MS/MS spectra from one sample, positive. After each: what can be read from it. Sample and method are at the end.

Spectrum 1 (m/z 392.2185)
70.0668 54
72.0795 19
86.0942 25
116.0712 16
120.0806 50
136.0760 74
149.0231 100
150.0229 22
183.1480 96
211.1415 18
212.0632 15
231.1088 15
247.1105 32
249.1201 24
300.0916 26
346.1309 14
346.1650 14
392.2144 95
Fragments with one fitting formula: 120.0806 C8H10N+, 116.0712 C5H10NO2+. Possible markers: 120.0806 (phenylalanine immonium). tR 503 s.

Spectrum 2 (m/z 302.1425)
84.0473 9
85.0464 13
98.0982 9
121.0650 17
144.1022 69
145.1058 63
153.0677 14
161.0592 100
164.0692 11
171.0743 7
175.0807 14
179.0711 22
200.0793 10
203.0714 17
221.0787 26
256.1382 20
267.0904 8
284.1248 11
Mass differences fit CH2O2 to 256.1382. Tentative formulas, best first: C14H24NO4S+ (49% of fragment height). tR 504 s.

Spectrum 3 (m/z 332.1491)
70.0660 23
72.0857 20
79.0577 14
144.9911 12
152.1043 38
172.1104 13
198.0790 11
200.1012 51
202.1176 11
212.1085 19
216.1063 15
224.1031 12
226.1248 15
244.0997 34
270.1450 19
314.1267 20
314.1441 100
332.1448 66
Fragments with one fitting formula: 70.0660 C4H8N+. Possible markers: 70.0660 (proline immonium). tR 504 s.

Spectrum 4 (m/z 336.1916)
70.0692 11
84.0442 3
86.0954 6
93.0722 3
107.0520 4
118.0667 8
120.0813 100 C8H10N+
146.0944 9
176.0710 2
177.0799 9
186.1185 3
191.1166 37
219.1050 6
219.1208 6
236.0989 4
249.0875 7 C12H13N2O4+ (loss of C5H13N)
265.1537 5 C14H21N2O3+ (loss of C3H5NO)
318.1761 10
Tentative composition C17H26N3O4+. tR 504 s.
Candidates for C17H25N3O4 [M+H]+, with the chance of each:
- Ala-Phe-Val, CC(N)C(=O)NC(Cc1ccccc1)C(=O)NC(C(=O)O)C(C)C (0.35)
- something else (0.65)

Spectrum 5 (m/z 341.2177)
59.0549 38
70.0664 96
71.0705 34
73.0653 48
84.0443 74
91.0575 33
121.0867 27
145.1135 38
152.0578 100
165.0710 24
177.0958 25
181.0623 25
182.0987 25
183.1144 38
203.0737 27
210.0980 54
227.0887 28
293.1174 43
Fragments with one fitting formula: 121.0867 C5H13O3+, 84.0443 C4H6NO+, 73.0653 C4H9O+, 70.0664 C4H8N+. Possible markers: 84.0443 (glutamate or glutamine fragment), 70.0664 (proline immonium). tR 504 s.

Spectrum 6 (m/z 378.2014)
70.0668 24
96.0448 11 C5H6NO+
116.0687 15
120.0818 13 C8H10N+
130.0730 5
137.0151 9
140.1079 12 C8H14NO+
161.0555 8 C5H9N2O4+
166.0879 8
213.0816 6
213.0914 7 C14H13O2+ (loss of C5H15N3O3)
235.1081 12 C12H15N2O3+ (loss of C7H13NO2)
235.1443 60 C13H19N2O2+ (loss of C6H9NO3)
246.0675 5
263.1402 6 C14H19N2O3+ (loss of C5H9NO2)
283.1617 7
360.1756 8
378.2030 100 C19H28N3O5+ (precursor)
Likely formula C19H27N3O5 ([M+H]+, ion C19H28N3O5+). tR 504 s.
Candidates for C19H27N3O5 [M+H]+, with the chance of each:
- Tyr-Val-Pro, CC(C)C(NC(=O)C(N)Cc1ccc(O)cc1)C(=O)N1CCCC1C(=O)O (0.06)
- Val-Tyr-Pro, CC(C)C(N)C(=O)NC(Cc1ccc(O)cc1)C(=O)N1CCCC1C(=O)O (0.04)
- something else (0.90)

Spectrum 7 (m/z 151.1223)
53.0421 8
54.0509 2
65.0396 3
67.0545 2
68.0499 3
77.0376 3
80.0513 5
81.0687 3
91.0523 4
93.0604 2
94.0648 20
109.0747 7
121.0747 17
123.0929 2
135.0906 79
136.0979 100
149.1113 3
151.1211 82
Fragments with one fitting formula: 136.0979 C5H14NO3+, 94.0648 C6H8N+. tR 505 s.

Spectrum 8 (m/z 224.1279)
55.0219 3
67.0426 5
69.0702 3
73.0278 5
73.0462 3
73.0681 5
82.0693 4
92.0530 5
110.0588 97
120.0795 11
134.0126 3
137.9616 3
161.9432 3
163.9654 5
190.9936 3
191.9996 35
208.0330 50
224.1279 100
Tentative composition C12H18NO3+. tR 505 s.

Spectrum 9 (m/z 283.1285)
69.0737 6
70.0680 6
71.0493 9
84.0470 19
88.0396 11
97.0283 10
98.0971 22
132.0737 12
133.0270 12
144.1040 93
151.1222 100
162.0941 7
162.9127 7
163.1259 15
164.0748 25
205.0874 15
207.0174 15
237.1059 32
Fragments with one fitting formula: 98.0971 C6H12N+, 88.0396 C3H6NO2+. tR 505 s.

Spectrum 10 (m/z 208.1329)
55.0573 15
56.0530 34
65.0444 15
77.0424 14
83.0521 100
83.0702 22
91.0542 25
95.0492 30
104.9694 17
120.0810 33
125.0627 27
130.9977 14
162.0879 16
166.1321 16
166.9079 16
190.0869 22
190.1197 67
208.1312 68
Fragments with one fitting formula: 120.0810 C8H10N+, 91.0542 C7H7+. Possible markers: 120.0810 (phenylalanine immonium), 91.0542 (benzyl or tropylium). tR 506 s.

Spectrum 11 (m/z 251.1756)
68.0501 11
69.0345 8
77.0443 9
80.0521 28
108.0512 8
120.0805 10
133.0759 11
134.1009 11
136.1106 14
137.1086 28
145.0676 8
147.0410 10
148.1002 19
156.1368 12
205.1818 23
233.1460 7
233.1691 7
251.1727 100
Fragments with one fitting formula: 137.1086 C8H13N2+, 133.0759 C8H9N2+, 120.0805 C8H10N+, 69.0345 C4H5O+, 68.0501 C4H6N+. Possible markers: 120.0805 (phenylalanine immonium). tR 506 s.

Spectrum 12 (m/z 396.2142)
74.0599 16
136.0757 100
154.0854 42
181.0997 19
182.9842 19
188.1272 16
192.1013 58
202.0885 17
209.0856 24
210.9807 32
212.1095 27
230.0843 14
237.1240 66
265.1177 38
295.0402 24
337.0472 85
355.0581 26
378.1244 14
Fragments with one fitting formula: 74.0599 C3H8NO+. tR 506 s.

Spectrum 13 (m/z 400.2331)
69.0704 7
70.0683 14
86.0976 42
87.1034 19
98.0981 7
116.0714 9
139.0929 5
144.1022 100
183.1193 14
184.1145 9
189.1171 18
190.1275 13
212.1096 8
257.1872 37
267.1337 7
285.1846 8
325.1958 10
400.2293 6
Fragments with one fitting formula: 116.0714 C5H10NO2+, 86.0976 C5H12N+, 69.0704 C5H9+. Possible markers: 86.0976 (leucine or isoleucine immonium). tR 506 s.

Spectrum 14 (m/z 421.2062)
120.0805 1 C8H10N+
165.0697 4 C13H9+
205.0959 4 C9H14N2NaO2+
211.1076 1 C10H15N2O3+
232.1051 7 C10H15N3NaO2+ (loss of C8H15NO4)
253.1184 1 C12H17N2O4+ (loss of C6H13N2NaO2)
263.1387 2
278.1566 2
313.0427 2
318.1721 7
318.2007 2
324.1397 4 C12H21N4NaO5+•
346.1748 14 C16H25N3NaO4+ (loss of C2H5NO2)
364.1822 2
403.1574 2
403.1985 2 C18H28N4NaO5+ (loss of H2O)
404.1709 3
421.2074 100 C18H30N4NaO6+ (precursor)
Likely formula C18H30N4O6 ([M+Na]+, ion C18H30N4NaO6+). This ion alone may not settle the call. tR 506 s.

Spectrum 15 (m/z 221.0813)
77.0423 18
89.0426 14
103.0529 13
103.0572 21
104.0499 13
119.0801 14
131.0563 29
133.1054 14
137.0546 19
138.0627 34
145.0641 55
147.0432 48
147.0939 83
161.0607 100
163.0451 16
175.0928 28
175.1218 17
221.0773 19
Tentative composition C12H13O4+. Some main peaks are unassigned, so the spectrum may be mixed. tR 507 s.

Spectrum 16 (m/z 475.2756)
86.0976 63 C5H12N+
130.0488 8
142.1205 19
148.0589 21
182.1143 9 C5H16N3O4+
187.1433 54 C9H19N2O2+
197.1228 22
197.1323 27 C15H17+
215.1012 10
215.1436 27 C15H19O+
217.1271 8
229.1188 8 C10H17N2O4+
261.1411 100
283.1367 9
310.2154 41
362.1978 18 C20H28NO5+ (loss of CH11N3O3)
457.1419 7
457.2584 69
Tentative composition C21H39N4O8+. tR 507 s.
Candidates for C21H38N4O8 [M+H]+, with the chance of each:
- CCC(C)C(N)C(=O)NC(CC(C)C)C(=O)NC(C(=O)NC(CCC(=O)O)C(=O)O)C(C)O (0.13)
- something else (0.87)

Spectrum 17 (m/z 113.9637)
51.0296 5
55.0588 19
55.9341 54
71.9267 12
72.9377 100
Likely inorganic or metal-containing ion. tR 508 s.

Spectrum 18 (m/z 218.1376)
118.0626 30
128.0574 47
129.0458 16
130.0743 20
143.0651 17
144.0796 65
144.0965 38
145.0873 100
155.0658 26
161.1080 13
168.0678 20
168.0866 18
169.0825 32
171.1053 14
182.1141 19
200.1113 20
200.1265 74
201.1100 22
Tentative composition C10H20NO4+. tR 508 s.

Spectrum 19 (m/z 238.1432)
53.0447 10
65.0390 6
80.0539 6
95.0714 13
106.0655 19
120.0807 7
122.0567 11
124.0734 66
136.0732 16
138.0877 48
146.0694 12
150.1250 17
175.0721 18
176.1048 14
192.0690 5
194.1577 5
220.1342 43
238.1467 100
Mass differences fit H2O to 220.1342. Fragments with one fitting formula: 120.0807 C8H10N+, 106.0655 C7H8N+, 65.0390 C5H5+. tR 508 s.

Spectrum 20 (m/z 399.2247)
69.0719 11
72.0824 17
84.0450 14 C4H6NO+
86.0976 100 C5H12N+
128.1091 6
138.0922 8 C8H12NO+
155.1143 6
183.1115 47
183.1495 8 C10H19N2O+
189.1227 45 C8H17N2O3+
211.1039 7 C5H15N4O5+ (loss of C13H16O)
211.1443 7 C11H19N2O2+ (loss of C7H12N2O4)
226.1075 5 C11H16NO4+ (loss of C7H15N3O2)
227.0978 7 C5H15N4O6+ (loss of C13H16)
284.1574 5
296.1953 24
324.1886 14
324.2114 5
Likely formula C18H30N4O6 ([M+H]+, ion C18H31N4O6+). Class: Polypeptides. tR 508 s.

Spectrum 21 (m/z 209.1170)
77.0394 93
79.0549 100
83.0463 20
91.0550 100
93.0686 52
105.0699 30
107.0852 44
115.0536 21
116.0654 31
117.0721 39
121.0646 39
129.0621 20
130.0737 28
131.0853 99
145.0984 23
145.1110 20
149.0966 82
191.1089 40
Mass differences fit C2H4O2 to 149.0966. Tentative formulas, best first: C12H17O3+ (55% of fragment height). Assuming C12H17O3+: main product ions: 149.0966 C10H13O+, 131.0853 C10H11+, 121.0646 C8H9O+, 115.0536 C9H7+, 107.0852 C8H11+, 105.0699 C8H9+, 91.0550 C7H7+, 79.0549 C6H7+, 77.0394 C6H5+. tR 509 s.

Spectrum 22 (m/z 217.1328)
127.0537 11 C10H7+ (loss of C3H10N2O)
128.0540 18
130.0657 11 C9H8N+ (loss of C4H9NO)
141.0649 9
142.0646 8 C10H8N+ (loss of C3H9NO)
143.0726 29 C10H9N+•
144.0802 100 C10H10N+ (loss of C3H7NO)
154.0661 11 C11H8N+ (loss of C2H9NO)
155.0712 14
156.0807 14 C11H10N+ (loss of C2H7NO)
167.0717 23
168.0768 14
169.0831 10
170.0985 14
182.0945 9
188.1044 19
199.0966 21
200.1028 10
Tentative composition C13H17N2O+. This ion alone may not settle the call. tR 509 s.

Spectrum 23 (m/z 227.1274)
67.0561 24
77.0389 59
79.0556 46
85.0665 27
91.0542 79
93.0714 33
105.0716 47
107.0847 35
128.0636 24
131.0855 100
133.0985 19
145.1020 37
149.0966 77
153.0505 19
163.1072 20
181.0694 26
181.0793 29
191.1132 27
Fragments with one fitting formula: 91.0542 C7H7+, 77.0389 C6H5+. Possible markers: 91.0542 (benzyl or tropylium). tR 509 s.

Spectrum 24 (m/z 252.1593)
65.0381 12 C5H5+ (loss of C9H17NO3)
67.0571 11
77.0379 22 C6H5+ (loss of C8H17NO3)
79.0556 13
81.0353 18
83.0523 13
91.0565 13
95.0509 19
115.0536 12 C9H7+ (loss of C5H15NO3)
125.0591 77 C7H9O2+ (loss of C7H13NO)
143.0822 14
162.0909 100 C10H12NO+ (loss of C4H10O2)
190.1237 52 C12H16NO+ (loss of C2H6O2)
192.1015 16 C11H14NO2+ (loss of C3H8O)
208.1163 19
217.1219 22 C14H17O2+ (loss of H2O + NH3)
234.1495 19 C14H20NO2+ (loss of H2O)
236.1181 10
Likely formula C14H21NO3 ([M+H]+, ion C14H22NO3+). tR 509 s.
Candidates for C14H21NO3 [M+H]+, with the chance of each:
- (2,3-dimethoxyphenyl)-piperidin-4-ylmethanol, COc1cccc(C(O)C2CCNCC2)c1OC (0.15)
- something else (0.85)

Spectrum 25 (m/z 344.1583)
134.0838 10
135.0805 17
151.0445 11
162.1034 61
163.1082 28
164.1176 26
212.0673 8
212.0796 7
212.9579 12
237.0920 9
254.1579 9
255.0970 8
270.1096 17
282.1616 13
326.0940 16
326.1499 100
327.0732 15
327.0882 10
Mass differences fit H2O to 326.1499. Tentative formulas, best first: C16H21F3N3O2+ (69% of fragment height); C18H22N3O4+ (59% of fragment height). Top candidate: [M+H]+ of C16H20F3N3O2. Assuming C16H21F3N3O2+: fragment formulas: 326.1499 C16H19F3N3O+, 282.1616 C14H21FN3O2+, 270.1096 C14H15F3NO+, 212.0673 C11H9F3N+, 164.1176 C9H14N3+, 135.0805 C9H11O+. tR 510 s.

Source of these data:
Source given for the study: vinegar
MS platform: Agilent 5977B,  TripleTOF5600
Material: commercial vinegar
Project: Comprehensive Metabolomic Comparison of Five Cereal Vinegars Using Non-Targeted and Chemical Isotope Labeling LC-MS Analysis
Keywords: GC-MS, LC-MS
